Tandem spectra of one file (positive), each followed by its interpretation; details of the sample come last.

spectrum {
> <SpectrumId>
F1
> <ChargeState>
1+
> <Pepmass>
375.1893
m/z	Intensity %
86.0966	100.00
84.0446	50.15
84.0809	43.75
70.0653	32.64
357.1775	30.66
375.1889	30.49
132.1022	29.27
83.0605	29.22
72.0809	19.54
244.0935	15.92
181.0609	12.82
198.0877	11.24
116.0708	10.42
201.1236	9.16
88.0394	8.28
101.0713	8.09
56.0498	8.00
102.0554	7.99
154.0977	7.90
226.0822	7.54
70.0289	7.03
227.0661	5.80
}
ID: Tentatively Asn-Glu-Ile, CCC(C)C(NC(=O)C(CCC(=O)O)NC(=O)C(N)CC(N)=O)C(=O)O or a related isomer (C15H26N4O7, [M+H]+). (p = 0.52). Eluted at 3.2 min.
Chance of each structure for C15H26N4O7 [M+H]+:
  0.34 Asn-Glu-Ile, CCC(C)C(NC(=O)C(CCC(=O)O)NC(=O)C(N)CC(N)=O)C(=O)O
  0.03 Asn-Glu-Leu, CC(C)CC(NC(=O)C(CCC(=O)O)NC(=O)C(N)CC(N)=O)C(=O)O
  0.63 none of these
Annotated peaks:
  56.0498 C3H6N+
  70.0289 C3H4NO+
  70.0653 C4H8N+
  72.0809 C4H10N+
  83.0605 C4H7N2+
  84.0446 C4H6NO+
  84.0809 C5H10N+
  86.0966 C5H12N+
  88.0394 C3H6NO2+
  101.0713 C4H9N2O+
  102.0554 C4H8NO2+
  116.0708 C5H10NO2+
  132.1022 C6H14NO2+
  154.0977 C7H12N3O+
  181.0609 C8H9N2O3+
  198.0877 C8H12N3O3+
  201.1236 C9H17N2O3+
  226.0822 C9H12N3O4+
  227.0661 C9H11N2O5+
  244.0935 C9H14N3O5+
  357.1775 C15H25N4O6+
  375.1889 C15H27N4O7+ (precursor)

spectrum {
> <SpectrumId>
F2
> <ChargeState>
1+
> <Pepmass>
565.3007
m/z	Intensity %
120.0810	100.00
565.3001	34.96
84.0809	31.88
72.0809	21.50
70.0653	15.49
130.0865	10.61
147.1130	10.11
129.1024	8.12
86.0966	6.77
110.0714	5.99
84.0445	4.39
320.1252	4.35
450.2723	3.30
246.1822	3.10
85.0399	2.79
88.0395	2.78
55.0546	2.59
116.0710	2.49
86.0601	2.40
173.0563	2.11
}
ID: By mass alone: 147.1130 C6H15N2O2+, 130.0865 C6H12NO2+, 129.1024 C6H13N2O+, 120.0810 C8H10N+, 110.0714 C5H8N3+, 86.0966 C5H12N+, 84.0809 C5H10N+, 72.0809 C4H10N+, 70.0653 C4H8N+. Formula candidates: C26H41N6O8+ (score 0.10, explains 100%). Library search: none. Eluted at 3.2 min.

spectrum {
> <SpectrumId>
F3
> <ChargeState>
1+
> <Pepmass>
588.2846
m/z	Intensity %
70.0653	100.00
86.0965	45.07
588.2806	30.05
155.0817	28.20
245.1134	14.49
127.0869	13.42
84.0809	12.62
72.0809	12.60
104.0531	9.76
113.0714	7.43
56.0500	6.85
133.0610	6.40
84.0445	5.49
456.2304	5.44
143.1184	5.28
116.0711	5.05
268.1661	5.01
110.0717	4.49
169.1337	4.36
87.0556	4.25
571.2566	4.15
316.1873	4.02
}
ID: By mass alone: 155.0817 C7H11N2O2+, 143.1184 C7H15N2O+, 127.0869 C6H11N2O+, 116.0711 C5H10NO2+, 113.0714 C5H9N2O+, 86.0965 C5H12N+, 84.0809 C5H10N+, 84.0445 C4H6NO+, 72.0809 C4H10N+, 70.0653 C4H8N+, 56.0500 C3H6N+. Formula candidates: C32H38N5O6+ (score 0.08, explains 95%). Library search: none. Eluted at 3.6 min.

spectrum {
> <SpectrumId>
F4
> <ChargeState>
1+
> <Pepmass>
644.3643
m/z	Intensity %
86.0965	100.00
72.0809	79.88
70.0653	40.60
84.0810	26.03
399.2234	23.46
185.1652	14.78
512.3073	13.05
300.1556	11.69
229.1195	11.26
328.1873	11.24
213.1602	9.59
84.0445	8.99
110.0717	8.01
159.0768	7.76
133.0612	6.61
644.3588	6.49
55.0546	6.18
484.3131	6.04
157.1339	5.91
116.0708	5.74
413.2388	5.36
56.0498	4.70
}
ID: C28H50N7O10+; most likely C28H49N7O10 as [M+H]+. No structure assigned. (p = 0.87). Eluted at 3.8 min.
Annotated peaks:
  55.0546 C4H7+
  56.0498 C3H6N+
  70.0653 C4H8N+
  72.0809 C4H10N+
  84.0445 C4H6NO+
  84.0810 C5H10N+
  86.0965 C5H12N+
  110.0717 C5H8N3+
  116.0708 C5H10NO2+
  133.0612 C4H9N2O3+
  157.1339 C8H17N2O+
  159.0768 C6H11N2O3+
  185.1652 C10H21N2O+
  213.1602 C11H21N2O2+
  300.1556 C13H22N3O5+
  328.1873 C15H26N3O5+
  512.3073 C24H42N5O7+
  644.3588 C28H50N7O10+ (precursor)

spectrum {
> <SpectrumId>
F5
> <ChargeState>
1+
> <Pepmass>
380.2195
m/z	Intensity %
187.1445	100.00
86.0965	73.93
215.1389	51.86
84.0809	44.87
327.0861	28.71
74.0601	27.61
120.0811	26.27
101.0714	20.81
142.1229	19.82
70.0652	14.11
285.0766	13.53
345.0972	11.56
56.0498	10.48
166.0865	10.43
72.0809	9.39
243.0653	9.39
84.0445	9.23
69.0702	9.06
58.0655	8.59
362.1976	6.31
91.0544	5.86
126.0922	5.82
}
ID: Tentatively Thr-Ile-Phe, CCC(C)C(NC(=O)C(N)C(C)O)C(=O)NC(Cc1ccccc1)C(=O)O or a related isomer (C19H29N3O5, [M+H]+). Likely class: Polypeptides. (p = 0.52). Eluted at 4.1 min.
Chance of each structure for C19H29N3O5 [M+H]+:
  0.44 Thr-Ile-Phe, CCC(C)C(NC(=O)C(N)C(C)O)C(=O)NC(Cc1ccccc1)C(=O)O
  0.07 Thr-Leu-Phe, CC(C)CC(NC(=O)C(N)C(C)O)C(=O)NC(Cc1ccccc1)C(=O)O
  0.49 none of these
Annotated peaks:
  56.0498 C3H6N+
  58.0655 C3H8N+
  69.0702 C5H9+
  70.0652 C4H8N+
  72.0809 C4H10N+
  74.0601 C3H8NO+
  84.0445 C4H6NO+
  84.0809 C5H10N+
  86.0965 C5H12N+
  91.0544 C7H7+
  101.0714 C4H9N2O+
  120.0811 C8H10N+
  126.0922 C7H12NO+
  142.1229 C8H16NO+
  166.0865 C9H12NO2+
  187.1445 C9H19N2O2+
  215.1389 C10H19N2O3+

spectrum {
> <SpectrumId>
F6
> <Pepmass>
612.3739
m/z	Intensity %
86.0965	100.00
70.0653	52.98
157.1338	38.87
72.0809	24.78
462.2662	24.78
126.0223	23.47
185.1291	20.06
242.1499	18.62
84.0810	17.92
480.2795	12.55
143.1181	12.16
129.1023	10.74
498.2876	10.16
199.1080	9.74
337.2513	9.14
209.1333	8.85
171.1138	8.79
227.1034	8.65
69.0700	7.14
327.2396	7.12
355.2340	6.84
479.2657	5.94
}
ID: By mass alone: 157.1338 C8H17N2O+, 143.1181 C7H15N2O+, 129.1023 C6H13N2O+, 86.0965 C5H12N+, 84.0810 C5H10N+, 72.0809 C4H10N+, 70.0653 C4H8N+, 69.0700 C5H9+. No confident formula. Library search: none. Eluted at 4.5 min.

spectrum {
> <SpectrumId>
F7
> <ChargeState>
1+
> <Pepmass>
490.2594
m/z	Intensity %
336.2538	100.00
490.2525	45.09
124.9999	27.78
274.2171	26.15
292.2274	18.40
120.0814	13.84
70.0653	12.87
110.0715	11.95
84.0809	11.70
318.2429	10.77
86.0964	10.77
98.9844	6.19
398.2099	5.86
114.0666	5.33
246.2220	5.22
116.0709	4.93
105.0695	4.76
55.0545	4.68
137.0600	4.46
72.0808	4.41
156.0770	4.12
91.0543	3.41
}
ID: By mass alone: 120.0814 C8H10N+, 114.0666 C4H8N3O+, 110.0715 C5H8N3+, 86.0964 C5H12N+, 84.0809 C5H10N+, 70.0653 C4H8N+. No confident formula. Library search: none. Eluted at 4.5 min.

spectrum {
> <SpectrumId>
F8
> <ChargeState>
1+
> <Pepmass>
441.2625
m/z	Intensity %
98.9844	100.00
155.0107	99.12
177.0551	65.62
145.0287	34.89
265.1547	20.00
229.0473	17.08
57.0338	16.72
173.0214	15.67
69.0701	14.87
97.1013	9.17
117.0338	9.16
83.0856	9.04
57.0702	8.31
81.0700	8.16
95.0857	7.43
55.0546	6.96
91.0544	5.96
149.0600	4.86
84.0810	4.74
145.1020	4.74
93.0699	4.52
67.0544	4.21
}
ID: Likely the lipid LPG O-14:1 (C20H41O8P, [M+H]+). (p = 0.76). Eluted at 5.5 min.
Annotated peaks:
  55.0546 C4H7+
  57.0338 C3H5O+
  57.0702 C4H9+
  67.0544 C5H7+
  69.0701 C5H9+
  81.0700 C6H9+
  83.0856 C6H11+
  91.0544 C7H7+
  93.0699 C7H9+
  95.0857 C7H11+
  97.1013 C7H13+
  98.9844 H4O4P+
  117.0338 C8H5O+
  145.0287 C9H5O2+
  145.1020 C11H13+
  149.0600 C9H9O2+
  155.0107 C3H8O5P+
  173.0214 C3H10O6P+
  177.0551 C10H9O3+
  229.0473 C6H14O7P+

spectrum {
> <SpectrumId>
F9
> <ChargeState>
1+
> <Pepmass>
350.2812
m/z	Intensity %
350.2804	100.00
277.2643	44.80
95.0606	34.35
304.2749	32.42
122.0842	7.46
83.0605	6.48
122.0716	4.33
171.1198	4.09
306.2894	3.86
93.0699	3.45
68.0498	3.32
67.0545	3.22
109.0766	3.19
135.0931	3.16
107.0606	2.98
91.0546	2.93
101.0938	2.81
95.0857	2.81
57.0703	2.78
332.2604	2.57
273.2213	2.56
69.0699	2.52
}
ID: C20H36N3O2+; most likely C20H35N3O2 as [M+H]+. No structure assigned. Likely class: Carboxylic acids and derivatives. (p = 0.90). Eluted at 5.8 min.
Annotated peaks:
  57.0703 C4H9+
  67.0545 C5H7+
  68.0498 C4H6N+
  69.0699 C5H9+
  83.0605 C4H7N2+
  91.0546 C7H7+
  93.0699 C7H9+
  95.0606 C5H7N2+
  95.0857 C7H11+
  107.0606 C6H7N2+
  109.0766 C6H9N2+
  122.0716 C6H8N3+
  122.0842 C7H10N2+•
  273.2213 C19H29O+
  277.2643 C18H33N2+
  304.2749 C19H34N3+
  350.2804 C20H36N3O2+ (precursor)

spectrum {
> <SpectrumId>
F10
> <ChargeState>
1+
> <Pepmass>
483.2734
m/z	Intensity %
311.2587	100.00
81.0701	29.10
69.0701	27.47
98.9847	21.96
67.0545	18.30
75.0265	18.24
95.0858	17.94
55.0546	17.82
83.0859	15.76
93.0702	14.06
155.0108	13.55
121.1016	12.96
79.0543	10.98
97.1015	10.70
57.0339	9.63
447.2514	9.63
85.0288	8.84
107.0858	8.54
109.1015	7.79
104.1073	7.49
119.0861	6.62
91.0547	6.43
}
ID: C22H44O9P+; most likely C22H43O9P as [M+H]+. No structure assigned. (p = 0.95). Eluted at 5.9 min.
Annotated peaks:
  55.0546 C4H7+
  57.0339 C3H5O+
  67.0545 C5H7+
  69.0701 C5H9+
  79.0543 C6H7+
  81.0701 C6H9+
  83.0859 C6H11+
  85.0288 C4H5O2+
  91.0547 C7H7+
  93.0702 C7H9+
  95.0858 C7H11+
  97.1015 C7H13+
  98.9847 H4O4P+
  107.0858 C8H11+
  109.1015 C8H13+
  119.0861 C9H11+
  121.1016 C9H13+
  155.0108 C3H8O5P+
  311.2587 C19H35O3+
  447.2514 C22H40O7P+

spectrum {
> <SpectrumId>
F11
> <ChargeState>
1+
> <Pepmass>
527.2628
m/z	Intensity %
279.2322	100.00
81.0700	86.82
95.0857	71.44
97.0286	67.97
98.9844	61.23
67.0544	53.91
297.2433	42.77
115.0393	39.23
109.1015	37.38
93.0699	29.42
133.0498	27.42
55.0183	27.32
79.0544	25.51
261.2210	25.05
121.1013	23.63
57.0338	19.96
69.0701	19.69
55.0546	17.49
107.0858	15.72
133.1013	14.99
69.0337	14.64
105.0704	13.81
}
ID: Formula candidates: C23H44O11P+ (score 0.67, explains 100%); C28H40NaO8+ (score 0.24, explains 100%). If right, neutral C23H43O11P, [M+H]+. If C23H44O11P+: peaks explained: 297.2433 C18H33O3+, 279.2322 C18H31O2+, 261.2210 C18H29O+, 133.1013 C10H13+, 133.0498 C5H9O4+, 121.1013 C9H13+, 115.0393 C5H7O3+, 109.1015 C8H13+, 107.0858 C8H11+, 105.0704 C8H9+, 98.9844 H4O4P+, 97.0286 C5H5O2+, 95.0857 C7H11+, 93.0699 C7H9+, 81.0700 C6H9+, 79.0544 C6H7+, 69.0701 C5H9+, 69.0337 C4H5O+, 67.0544 C5H7+, 57.0338 C3H5O+, 55.0546 C4H7+, 55.0183 C3H3O+. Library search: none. Eluted at 6.2 min.

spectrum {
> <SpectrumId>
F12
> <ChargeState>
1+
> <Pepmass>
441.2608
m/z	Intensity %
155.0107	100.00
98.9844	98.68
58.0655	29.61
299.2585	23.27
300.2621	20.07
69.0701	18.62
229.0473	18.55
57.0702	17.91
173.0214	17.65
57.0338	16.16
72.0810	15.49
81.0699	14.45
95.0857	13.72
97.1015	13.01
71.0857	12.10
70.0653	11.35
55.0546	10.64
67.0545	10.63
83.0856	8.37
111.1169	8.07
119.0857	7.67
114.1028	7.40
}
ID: By mass alone: 119.0857 C9H11+, 114.1028 C5H12N3+, 111.1169 C8H15+, 97.1015 C7H13+, 95.0857 C7H11+, 83.0856 C6H11+, 81.0699 C6H9+, 72.0810 C4H10N+, 71.0857 C5H11+, 70.0653 C4H8N+, 69.0701 C5H9+, 67.0545 C5H7+, 58.0655 C3H8N+, 57.0702 C4H9+, 57.0338 C3H5O+, 55.0546 C4H7+. No confident formula. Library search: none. Eluted at 6.9 min.

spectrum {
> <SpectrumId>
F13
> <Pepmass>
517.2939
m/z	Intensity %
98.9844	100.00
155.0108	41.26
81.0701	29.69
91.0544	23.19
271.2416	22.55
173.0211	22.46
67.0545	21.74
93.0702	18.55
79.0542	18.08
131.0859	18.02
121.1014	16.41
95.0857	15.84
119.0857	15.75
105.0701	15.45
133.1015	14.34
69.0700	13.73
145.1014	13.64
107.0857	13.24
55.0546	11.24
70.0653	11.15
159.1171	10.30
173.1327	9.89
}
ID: By mass alone: 173.1327 C13H17+, 159.1171 C12H15+, 145.1014 C11H13+, 133.1015 C10H13+, 131.0859 C10H11+, 121.1014 C9H13+, 119.0857 C9H11+, 107.0857 C8H11+, 105.0701 C8H9+, 95.0857 C7H11+, 93.0702 C7H9+, 91.0544 C7H7+, 81.0701 C6H9+, 79.0542 C6H7+, 70.0653 C4H8N+, 69.0700 C5H9+, 67.0545 C5H7+, 55.0546 C4H7+. No confident formula. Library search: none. Eluted at 7.0 min.

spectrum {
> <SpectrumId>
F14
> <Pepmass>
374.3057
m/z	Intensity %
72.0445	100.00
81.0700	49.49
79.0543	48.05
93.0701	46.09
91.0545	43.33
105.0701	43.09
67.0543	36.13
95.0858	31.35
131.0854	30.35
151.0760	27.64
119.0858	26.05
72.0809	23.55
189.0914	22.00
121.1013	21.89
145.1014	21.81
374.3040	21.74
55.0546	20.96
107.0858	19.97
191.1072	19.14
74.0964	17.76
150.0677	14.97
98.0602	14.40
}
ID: Best ion formula, uncertain: C24H40NO2+. (p = 0.74). Eluted at 7.4 min.
Annotated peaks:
  55.0546 C4H7+
  67.0543 C5H7+
  72.0445 C3H6NO+
  72.0809 C4H10N+
  74.0964 C4H12N+
  79.0543 C6H7+
  81.0700 C6H9+
  91.0545 C7H7+
  93.0701 C7H9+
  95.0858 C7H11+
  98.0602 C5H8NO+
  105.0701 C8H9+
  107.0858 C8H11+
  119.0858 C9H11+
  121.1013 C9H13+
  131.0854 C10H11+
  145.1014 C11H13+
  150.0677 C9H10O2+•
  151.0760 C9H11O2+
  189.0914 C12H13O2+
  191.1072 C12H15O2+
  374.3040 C24H40NO2+ (precursor)

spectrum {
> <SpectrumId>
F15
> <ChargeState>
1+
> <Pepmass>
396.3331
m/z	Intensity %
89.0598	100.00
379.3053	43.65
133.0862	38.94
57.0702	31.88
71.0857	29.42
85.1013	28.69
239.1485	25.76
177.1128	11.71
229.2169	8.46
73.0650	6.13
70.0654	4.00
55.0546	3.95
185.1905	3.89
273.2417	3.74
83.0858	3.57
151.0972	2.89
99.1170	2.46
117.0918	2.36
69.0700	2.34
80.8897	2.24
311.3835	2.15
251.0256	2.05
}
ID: Tentatively 2-[2-[2-[2-(2-decoxyethoxy)ethoxy]ethoxy]ethoxy]ethanol, CCCCCCCCCCOCCOCCOCCOCCOCCO or a related isomer (C20H42O6, [M+NH4]+). Likely class: Organooxygen compounds. (p = 0.52). Eluted at 7.5 min.
Chance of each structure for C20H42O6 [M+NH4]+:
  0.52 2-[2-[2-[2-(2-decoxyethoxy)ethoxy]ethoxy]ethoxy]ethanol, CCCCCCCCCCOCCOCCOCCOCCOCCO
  0.06 CCCCC(C)CCCCOCCOCCOCCOCCOCCO
  0.05 CCCCCCC(C)CCOCCOCCOCCOCCOCCO
  0.04 CC(C)CCCCCCCOCCOCCOCCOCCOCCO
  0.04 CCCCCC(C)CCCOCCOCCOCCOCCOCCO
  0.29 none of these
Annotated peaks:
  57.0702 C4H9+
  71.0857 C5H11+
  73.0650 C4H9O+
  85.1013 C6H13+
  89.0598 C4H9O2+
  133.0862 C6H13O3+
  177.1128 C8H17O4+
  239.1485 C10H23O6+
  379.3053 C20H43O6+

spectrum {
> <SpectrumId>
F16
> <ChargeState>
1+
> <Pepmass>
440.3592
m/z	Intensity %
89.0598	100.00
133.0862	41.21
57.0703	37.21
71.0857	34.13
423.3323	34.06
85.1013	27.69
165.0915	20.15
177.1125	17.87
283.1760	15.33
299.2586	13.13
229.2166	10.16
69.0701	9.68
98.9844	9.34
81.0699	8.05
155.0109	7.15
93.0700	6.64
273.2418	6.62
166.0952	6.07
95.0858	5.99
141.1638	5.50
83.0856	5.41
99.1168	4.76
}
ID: Tentatively CCCCCCCCCCOCCOCCOCCOCCOCCOCCO or a related isomer (C22H46O7, [M+NH4]+). Likely class: Organooxygen compounds. (p = 0.61). Eluted at 7.5 min.
Chance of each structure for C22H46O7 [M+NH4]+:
  0.61 CCCCCCCCCCOCCOCCOCCOCCOCCOCCO
  0.06 CC(C)CCCCCCCOCCOCCOCCOCCOCCOCCO
  0.33 none of these
Annotated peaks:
  57.0703 C4H9+
  69.0701 C5H9+
  71.0857 C5H11+
  81.0699 C6H9+
  83.0856 C6H11+
  85.1013 C6H13+
  89.0598 C4H9O2+
  93.0700 C7H9+
  95.0858 C7H11+
  99.1168 C7H15+
  133.0862 C6H13O3+
  141.1638 C10H21+
  165.0915 C10H13O2+
  177.1125 C8H17O4+
  229.2166 C14H29O2+
  283.1760 C12H27O7+
  423.3323 C22H47O7+

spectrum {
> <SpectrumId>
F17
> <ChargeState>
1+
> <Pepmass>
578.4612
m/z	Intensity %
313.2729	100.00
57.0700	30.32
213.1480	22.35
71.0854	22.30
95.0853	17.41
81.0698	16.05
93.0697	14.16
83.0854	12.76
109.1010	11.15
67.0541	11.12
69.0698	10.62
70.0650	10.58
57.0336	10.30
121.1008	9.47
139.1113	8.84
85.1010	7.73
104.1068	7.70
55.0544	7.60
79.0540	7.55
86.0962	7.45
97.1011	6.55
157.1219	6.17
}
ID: C31H64NO8+; most likely C31H60O8 as [M+NH4]+. No structure assigned. (p = 0.99). Eluted at 8.8 min.
Annotated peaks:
  55.0544 C4H7+
  57.0336 C3H5O+
  57.0700 C4H9+
  67.0541 C5H7+
  69.0698 C5H9+
  71.0854 C5H11+
  79.0540 C6H7+
  81.0698 C6H9+
  83.0854 C6H11+
  85.1010 C6H13+
  93.0697 C7H9+
  95.0853 C7H11+
  97.1011 C7H13+
  109.1010 C8H13+
  121.1008 C9H13+
  139.1113 C9H15O+
  157.1219 C9H17O2+
  213.1480 C12H21O3+

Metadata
Source: Mus musculus
Instrument: Q Exactive
Study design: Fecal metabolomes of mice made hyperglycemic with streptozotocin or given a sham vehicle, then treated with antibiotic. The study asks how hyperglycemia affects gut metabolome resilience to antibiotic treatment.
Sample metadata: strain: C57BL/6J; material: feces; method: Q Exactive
Study: Hyperglycemic Gut Antibiotic Resilience
Tags: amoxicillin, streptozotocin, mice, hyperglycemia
